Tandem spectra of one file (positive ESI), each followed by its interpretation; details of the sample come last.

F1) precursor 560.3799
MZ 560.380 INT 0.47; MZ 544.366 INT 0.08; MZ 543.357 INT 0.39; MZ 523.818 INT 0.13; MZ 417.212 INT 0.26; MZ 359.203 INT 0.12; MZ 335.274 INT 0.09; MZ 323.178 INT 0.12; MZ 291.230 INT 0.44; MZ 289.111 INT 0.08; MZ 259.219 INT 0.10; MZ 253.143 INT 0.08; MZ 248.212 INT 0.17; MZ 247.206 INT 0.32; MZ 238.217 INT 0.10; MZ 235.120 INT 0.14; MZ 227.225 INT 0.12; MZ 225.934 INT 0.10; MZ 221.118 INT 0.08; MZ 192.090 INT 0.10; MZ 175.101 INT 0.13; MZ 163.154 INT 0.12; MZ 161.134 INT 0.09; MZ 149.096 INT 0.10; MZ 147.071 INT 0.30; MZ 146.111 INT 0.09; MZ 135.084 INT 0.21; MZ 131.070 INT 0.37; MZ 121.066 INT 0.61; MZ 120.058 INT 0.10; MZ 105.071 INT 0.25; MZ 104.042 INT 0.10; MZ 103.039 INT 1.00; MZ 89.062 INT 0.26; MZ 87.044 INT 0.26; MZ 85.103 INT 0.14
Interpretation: [M+NH4]+ of C29H50O9; a weak lead is CCCCCCCCCc1ccc(OCCOCCOCCOCCOCCOCCOCC(=O)O)cc1 or something close to it. This scan alone may not settle the call. Elutes at 4.1 min.
Candidates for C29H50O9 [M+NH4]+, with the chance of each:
  CCCCCCCCCc1ccc(OCCOCCOCCOCCOCCOCCOCC(=O)O)cc1 0.21
  CCC(C)CCC(CC)c1ccc(OCCOCCOCCOCCOCCOCCOCC(=O)O)cc1 0.08
  not listed 0.71
Fragment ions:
  87.044 C4H7O2+
  103.039 C4H7O3+
  105.071 C8H9+
  121.066 C8H9O+
  131.070 C6H11O3+
  149.096 C10H13O+
  161.134 C12H17+
  221.118 C13H17O3+
  238.217 C15H28NO+
  247.206 C17H27O+
  253.143 C14H21O4+
  291.230 C19H31O2+
  359.203 C18H31O7+
  417.212 C20H33O9+
  543.357 C29H51O9+ loss of NH3
  560.380 precursor

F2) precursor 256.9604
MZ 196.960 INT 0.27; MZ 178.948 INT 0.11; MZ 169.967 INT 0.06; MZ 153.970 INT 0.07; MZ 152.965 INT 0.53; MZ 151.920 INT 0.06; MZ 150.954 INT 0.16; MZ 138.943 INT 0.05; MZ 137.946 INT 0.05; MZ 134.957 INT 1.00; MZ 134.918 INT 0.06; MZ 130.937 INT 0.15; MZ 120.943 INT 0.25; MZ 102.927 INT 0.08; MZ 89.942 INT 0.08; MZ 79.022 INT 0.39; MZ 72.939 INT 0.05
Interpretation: Likely inorganic or metal-containing ion. Elutes at 8.0 min.

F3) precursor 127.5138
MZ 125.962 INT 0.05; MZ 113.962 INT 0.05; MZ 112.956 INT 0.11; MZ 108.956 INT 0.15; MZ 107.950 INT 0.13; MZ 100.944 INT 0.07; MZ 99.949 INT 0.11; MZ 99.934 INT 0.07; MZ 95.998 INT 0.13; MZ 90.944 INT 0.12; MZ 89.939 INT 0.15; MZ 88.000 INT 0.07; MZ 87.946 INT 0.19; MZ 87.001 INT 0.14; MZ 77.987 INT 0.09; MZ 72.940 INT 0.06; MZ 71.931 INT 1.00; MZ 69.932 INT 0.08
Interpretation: Likely inorganic or metal-containing ion. This scan alone may not settle the call. Elutes at 7.9 min.

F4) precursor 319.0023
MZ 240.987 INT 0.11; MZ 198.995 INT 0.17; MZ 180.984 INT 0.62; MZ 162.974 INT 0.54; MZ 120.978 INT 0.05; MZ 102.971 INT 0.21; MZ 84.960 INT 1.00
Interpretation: Likely inorganic or metal-containing ion. Elutes at 8.0 min.

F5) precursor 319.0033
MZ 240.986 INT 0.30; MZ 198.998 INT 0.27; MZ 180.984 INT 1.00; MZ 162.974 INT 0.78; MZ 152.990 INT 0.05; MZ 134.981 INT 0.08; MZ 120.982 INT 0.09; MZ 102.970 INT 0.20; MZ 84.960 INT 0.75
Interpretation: Likely inorganic or metal-containing ion. Elutes at 8.0 min.

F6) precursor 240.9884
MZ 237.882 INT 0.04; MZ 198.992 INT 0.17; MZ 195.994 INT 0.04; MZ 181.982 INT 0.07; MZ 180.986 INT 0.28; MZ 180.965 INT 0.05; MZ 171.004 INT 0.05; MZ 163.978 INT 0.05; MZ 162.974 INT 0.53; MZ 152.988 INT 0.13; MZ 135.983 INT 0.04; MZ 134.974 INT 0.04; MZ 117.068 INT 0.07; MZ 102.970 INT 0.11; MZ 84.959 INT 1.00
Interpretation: Likely inorganic or metal-containing ion. Elutes at 7.9 min.

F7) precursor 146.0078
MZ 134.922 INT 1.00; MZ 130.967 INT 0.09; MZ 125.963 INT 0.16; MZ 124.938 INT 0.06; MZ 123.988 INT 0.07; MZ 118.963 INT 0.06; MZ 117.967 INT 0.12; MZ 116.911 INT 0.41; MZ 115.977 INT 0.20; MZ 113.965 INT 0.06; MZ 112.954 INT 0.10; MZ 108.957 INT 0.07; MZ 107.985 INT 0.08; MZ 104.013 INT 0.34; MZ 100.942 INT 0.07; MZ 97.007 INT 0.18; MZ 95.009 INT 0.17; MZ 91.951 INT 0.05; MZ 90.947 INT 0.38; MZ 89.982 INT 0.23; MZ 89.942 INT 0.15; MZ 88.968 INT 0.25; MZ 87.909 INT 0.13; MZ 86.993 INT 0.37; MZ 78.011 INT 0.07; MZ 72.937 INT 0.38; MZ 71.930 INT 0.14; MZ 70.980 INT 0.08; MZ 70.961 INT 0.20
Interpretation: Likely inorganic or metal-containing ion. This scan alone may not settle the call. Elutes at 7.9 min.

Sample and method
Instrument: Maxis II HD Bruker q-TOF
Study design: A spectral library of natural product standards from the NIH NGC collection, analysed by untargeted LC-MS/MS in positive ionization mode. Each run is a pooled well of pure compounds from a 96-well plate, so there are no experimental groups to compare.
Sample: run type: standard; material: methyl 2-[(2-hydroxy-3-methylbutanoyl)amino]-3-methylbutanoate
Title: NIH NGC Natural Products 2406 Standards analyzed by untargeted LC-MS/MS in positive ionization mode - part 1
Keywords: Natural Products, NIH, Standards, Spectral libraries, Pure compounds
